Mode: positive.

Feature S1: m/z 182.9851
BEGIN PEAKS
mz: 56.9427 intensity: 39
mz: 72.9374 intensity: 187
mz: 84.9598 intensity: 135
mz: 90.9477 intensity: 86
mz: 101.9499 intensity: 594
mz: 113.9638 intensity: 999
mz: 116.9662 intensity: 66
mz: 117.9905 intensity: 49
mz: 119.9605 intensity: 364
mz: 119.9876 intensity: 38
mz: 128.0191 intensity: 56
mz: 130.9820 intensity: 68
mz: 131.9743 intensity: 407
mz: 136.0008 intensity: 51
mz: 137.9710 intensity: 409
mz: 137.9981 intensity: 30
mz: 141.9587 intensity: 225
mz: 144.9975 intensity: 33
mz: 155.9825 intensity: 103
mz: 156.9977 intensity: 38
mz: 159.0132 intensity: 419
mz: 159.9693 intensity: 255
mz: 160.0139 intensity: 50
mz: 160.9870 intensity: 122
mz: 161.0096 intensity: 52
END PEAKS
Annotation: Reads as inorganic or metal-containing ion. Confidence 0.80. Observed at 17 s.

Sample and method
Sample origin: Mus musculus
Acquired on: Q Exactive
Preparation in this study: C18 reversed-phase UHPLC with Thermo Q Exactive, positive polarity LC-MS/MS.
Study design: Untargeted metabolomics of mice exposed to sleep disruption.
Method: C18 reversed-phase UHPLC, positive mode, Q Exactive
Treatment: sleep disruption (group not specified)
Strain: C57BL/6N
Data set: ONR MouseStudy
Tags: Sleep disruption
MassIVE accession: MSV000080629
